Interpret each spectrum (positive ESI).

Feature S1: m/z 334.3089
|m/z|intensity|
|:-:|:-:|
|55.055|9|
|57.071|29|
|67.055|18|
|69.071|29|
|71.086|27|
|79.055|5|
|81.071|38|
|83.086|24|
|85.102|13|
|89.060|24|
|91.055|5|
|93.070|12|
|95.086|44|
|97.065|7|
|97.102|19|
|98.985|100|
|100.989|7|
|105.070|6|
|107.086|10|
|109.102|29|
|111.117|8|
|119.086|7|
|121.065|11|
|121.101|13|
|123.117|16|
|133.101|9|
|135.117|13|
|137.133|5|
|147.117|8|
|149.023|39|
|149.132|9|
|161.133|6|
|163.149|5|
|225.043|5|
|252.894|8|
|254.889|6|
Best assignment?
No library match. No confident formula. Fragments with one fitting formula: 163.149 C12H19+, 147.117 C11H15+, 137.133 C10H17+, 135.117 C10H15+, 123.117 C9H15+, 121.101 C9H13+, 121.065 C8H9O+, 119.086 C9H11+, 111.117 C8H15+, 109.102 C8H13+, 107.086 C8H11+, 105.070 C8H9+, 97.102 C7H13+, 97.065 C6H9O+, 95.086 C7H11+, 93.070 C7H9+, 91.055 C7H7+, 89.060 C4H9O2+, 85.102 C6H13+, 83.086 C6H11+, 81.071 C6H9+, 79.055 C6H7+, 71.086 C5H11+, 69.071 C5H9+, 67.055 C5H7+. Often a marker: 89.060 (polyethylene glycol unit); isomers are possible. tR 2846 s.

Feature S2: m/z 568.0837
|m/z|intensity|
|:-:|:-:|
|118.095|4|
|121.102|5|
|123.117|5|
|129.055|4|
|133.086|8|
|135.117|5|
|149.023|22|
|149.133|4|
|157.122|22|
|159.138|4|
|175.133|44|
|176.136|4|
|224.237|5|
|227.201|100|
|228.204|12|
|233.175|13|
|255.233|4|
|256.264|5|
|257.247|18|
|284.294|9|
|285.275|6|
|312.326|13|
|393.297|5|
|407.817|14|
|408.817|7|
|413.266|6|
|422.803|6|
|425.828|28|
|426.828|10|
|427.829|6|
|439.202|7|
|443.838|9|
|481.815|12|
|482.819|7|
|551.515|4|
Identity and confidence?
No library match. No confident formula. Fragments with one fitting formula: 123.117 C9H15+. tR 2846 s.

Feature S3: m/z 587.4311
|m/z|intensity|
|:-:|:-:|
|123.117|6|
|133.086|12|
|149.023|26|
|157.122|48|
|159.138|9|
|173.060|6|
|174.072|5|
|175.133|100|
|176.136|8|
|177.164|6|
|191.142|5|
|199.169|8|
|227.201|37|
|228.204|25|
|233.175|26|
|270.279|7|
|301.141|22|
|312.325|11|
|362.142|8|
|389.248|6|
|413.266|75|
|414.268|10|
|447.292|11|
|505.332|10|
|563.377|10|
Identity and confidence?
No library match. No confident formula. Fragments with one fitting formula: 123.117 C9H15+. tR 2847 s.

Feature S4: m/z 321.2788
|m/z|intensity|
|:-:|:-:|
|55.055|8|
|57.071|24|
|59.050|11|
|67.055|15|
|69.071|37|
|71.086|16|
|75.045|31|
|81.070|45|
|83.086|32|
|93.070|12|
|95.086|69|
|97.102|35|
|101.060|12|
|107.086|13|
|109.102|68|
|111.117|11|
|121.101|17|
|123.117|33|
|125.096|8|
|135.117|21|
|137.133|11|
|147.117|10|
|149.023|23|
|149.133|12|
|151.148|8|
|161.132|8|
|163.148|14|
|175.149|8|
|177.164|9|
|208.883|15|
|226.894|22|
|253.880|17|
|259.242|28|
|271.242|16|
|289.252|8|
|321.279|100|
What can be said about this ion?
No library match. No confident formula. Fragments with one fitting formula: 163.148 C12H19+, 149.133 C11H17+, 147.117 C11H15+, 137.133 C10H17+, 135.117 C10H15+, 125.096 C8H13O+, 123.117 C9H15+, 121.101 C9H13+, 111.117 C8H15+, 109.102 C8H13+, 107.086 C8H11+, 101.060 C5H9O2+, 97.102 C7H13+, 95.086 C7H11+, 93.070 C7H9+, 83.086 C6H11+, 81.070 C6H9+, 75.045 C3H7O2+, 71.086 C5H11+, 69.071 C5H9+, 67.055 C5H7+. tR 2847 s.

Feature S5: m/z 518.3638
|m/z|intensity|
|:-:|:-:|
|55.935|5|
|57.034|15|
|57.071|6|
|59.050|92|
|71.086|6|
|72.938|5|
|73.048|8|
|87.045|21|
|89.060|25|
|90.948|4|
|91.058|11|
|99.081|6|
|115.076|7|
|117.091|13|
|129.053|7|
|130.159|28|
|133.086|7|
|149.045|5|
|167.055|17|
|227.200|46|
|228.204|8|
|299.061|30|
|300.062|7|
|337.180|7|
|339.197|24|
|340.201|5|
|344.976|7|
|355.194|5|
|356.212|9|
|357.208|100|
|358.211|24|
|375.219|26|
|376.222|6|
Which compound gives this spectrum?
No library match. No confident formula. Fragments with one fitting formula: 130.159 C8H20N+, 117.091 C6H13O2+, 115.076 C6H11O2+, 99.081 C6H11O+, 89.060 C4H9O2+, 87.045 C4H7O2+, 71.086 C5H11+, 59.050 C3H7O+, 57.034 C3H5O+. Often a marker: 89.060 (polyethylene glycol unit); isomers are possible. tR 2847 s.

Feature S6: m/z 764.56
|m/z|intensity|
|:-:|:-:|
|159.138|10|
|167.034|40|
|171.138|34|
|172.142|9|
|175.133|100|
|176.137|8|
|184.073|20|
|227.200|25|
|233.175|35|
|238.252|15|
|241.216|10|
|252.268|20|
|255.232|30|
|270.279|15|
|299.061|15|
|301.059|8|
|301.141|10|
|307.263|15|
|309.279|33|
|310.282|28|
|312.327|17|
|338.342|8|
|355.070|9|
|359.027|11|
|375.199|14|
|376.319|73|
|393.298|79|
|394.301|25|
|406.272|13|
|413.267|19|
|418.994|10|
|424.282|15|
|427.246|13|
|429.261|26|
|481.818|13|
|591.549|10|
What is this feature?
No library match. No confident formula. tR 2848 s.

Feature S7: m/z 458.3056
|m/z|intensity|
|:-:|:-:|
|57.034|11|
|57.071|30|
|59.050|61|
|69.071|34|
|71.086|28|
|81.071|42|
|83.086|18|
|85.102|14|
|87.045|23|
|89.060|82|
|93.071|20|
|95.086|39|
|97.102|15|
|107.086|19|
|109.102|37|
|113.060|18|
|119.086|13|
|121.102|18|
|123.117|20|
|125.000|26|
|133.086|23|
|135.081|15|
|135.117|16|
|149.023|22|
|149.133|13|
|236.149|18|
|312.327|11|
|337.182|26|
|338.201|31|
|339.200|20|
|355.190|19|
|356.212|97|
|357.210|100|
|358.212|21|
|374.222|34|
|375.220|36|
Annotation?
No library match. No confident formula. Fragments with one fitting formula: 149.133 C11H17+, 135.117 C10H15+, 135.081 C9H11O+, 123.117 C9H15+, 121.102 C9H13+, 119.086 C9H11+, 113.060 C6H9O2+, 109.102 C8H13+, 107.086 C8H11+, 97.102 C7H13+, 95.086 C7H11+, 93.071 C7H9+, 89.060 C4H9O2+, 87.045 C4H7O2+, 85.102 C6H13+, 83.086 C6H11+, 81.071 C6H9+, 71.086 C5H11+, 69.071 C5H9+, 59.050 C3H7O+. Often a marker: 89.060 (polyethylene glycol unit); isomers are possible. tR 2848 s.

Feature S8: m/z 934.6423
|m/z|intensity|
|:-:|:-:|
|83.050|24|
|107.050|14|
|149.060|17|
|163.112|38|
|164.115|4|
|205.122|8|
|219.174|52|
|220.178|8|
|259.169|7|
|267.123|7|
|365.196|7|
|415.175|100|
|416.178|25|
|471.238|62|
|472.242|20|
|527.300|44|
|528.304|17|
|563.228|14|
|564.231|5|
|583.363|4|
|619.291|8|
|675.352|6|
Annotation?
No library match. No confident formula. Fragments with one fitting formula: 107.050 C7H7O+, 83.050 C5H7O+. tR 2849 s.

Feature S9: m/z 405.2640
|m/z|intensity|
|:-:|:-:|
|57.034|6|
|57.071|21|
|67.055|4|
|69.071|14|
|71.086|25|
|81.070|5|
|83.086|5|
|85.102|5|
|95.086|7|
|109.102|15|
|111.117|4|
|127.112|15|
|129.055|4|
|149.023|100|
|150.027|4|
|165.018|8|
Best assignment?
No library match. No confident formula. Fragments with one fitting formula: 127.112 C8H15O+, 109.102 C8H13+, 95.086 C7H11+, 85.102 C6H13+, 83.086 C6H11+, 71.086 C5H11+, 69.071 C5H9+, 57.071 C4H9+. tR 2849 s.

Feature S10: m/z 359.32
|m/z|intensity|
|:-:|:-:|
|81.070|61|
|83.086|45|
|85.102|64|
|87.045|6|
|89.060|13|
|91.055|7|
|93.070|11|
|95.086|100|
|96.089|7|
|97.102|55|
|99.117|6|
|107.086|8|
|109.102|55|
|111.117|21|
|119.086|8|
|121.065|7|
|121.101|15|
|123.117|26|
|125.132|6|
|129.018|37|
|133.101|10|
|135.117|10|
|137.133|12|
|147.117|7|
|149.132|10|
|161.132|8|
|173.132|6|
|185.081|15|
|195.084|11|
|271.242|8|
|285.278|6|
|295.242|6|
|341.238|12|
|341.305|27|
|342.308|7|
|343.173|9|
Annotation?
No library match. No confident formula. Fragments with one fitting formula: 137.133 C10H17+, 135.117 C10H15+, 125.132 C9H17+, 123.117 C9H15+, 121.101 C9H13+, 119.086 C9H11+, 111.117 C8H15+, 109.102 C8H13+, 107.086 C8H11+, 99.117 C7H15+, 97.102 C7H13+, 95.086 C7H11+, 93.070 C7H9+, 91.055 C7H7+, 89.060 C4H9O2+, 87.045 C4H7O2+, 85.102 C6H13+, 83.086 C6H11+, 81.070 C6H9+. tR 2850 s.

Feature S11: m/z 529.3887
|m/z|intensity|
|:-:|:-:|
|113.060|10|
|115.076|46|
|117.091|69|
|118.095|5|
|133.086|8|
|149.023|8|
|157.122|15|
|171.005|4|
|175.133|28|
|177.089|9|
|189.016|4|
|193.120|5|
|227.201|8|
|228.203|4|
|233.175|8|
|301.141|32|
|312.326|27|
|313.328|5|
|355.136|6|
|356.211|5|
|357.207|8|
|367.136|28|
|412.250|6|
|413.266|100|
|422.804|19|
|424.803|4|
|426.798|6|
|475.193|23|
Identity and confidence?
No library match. No confident formula. Fragments with one fitting formula: 117.091 C6H13O2+, 115.076 C6H11O2+, 113.060 C6H9O2+. tR 2850 s.

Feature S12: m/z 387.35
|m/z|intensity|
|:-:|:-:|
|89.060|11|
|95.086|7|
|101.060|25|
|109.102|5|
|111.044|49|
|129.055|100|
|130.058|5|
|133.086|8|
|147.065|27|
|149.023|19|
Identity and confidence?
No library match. No confident formula. Fragments with one fitting formula: 111.044 C6H7O2+, 101.060 C5H9O2+, 95.086 C7H11+, 89.060 C4H9O2+. tR 2850 s.

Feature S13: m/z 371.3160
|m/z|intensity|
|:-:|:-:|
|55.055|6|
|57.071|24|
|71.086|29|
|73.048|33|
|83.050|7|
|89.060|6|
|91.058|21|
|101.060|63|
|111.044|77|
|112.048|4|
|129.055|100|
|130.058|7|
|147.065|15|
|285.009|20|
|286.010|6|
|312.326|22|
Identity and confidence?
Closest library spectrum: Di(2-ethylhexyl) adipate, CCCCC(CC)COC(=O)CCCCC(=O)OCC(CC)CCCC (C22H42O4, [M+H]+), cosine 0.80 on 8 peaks; too weak to name it. No confident formula. Fragments with one fitting formula: 129.055 C6H9O3+, 111.044 C6H7O2+, 101.060 C5H9O2+, 89.060 C4H9O2+, 83.050 C5H7O+, 71.086 C5H11+, 55.055 C4H7+. tR 2851 s.

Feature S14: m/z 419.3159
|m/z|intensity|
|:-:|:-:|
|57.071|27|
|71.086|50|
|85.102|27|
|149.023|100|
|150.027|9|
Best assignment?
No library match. No confident formula. Fragments with one fitting formula: 85.102 C6H13+, 71.086 C5H11+. tR 2851 s.

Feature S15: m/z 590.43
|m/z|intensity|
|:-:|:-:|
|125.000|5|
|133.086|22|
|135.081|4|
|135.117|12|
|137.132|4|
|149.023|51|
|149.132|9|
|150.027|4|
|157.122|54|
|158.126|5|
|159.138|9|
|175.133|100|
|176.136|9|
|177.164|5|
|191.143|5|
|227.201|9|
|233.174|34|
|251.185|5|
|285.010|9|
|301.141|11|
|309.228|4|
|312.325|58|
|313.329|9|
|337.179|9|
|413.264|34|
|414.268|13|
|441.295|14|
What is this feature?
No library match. No confident formula. Fragments with one fitting formula: 135.117 C10H15+. tR 2851 s.

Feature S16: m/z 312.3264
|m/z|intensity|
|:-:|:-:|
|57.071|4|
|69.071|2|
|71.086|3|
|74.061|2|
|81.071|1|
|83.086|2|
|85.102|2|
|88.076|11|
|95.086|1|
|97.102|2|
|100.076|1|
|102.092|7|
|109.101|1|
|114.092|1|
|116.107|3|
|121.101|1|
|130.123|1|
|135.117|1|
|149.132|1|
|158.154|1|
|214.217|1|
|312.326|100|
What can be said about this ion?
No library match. No confident formula. Fragments with one fitting formula: 116.107 C6H14NO+, 114.092 C6H12NO+, 109.101 C8H13+, 102.092 C5H12NO+, 100.076 C5H10NO+, 97.102 C7H13+, 95.086 C7H11+, 88.076 C4H10NO+, 85.102 C6H13+, 83.086 C6H11+, 81.071 C6H9+, 74.061 C3H8NO+, 71.086 C5H11+, 69.071 C5H9+. tR 2852 s.

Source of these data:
Species: Entotheonella (enriched from Theonella swinhoei)
Mass spectrometer: Q Exactive
Study: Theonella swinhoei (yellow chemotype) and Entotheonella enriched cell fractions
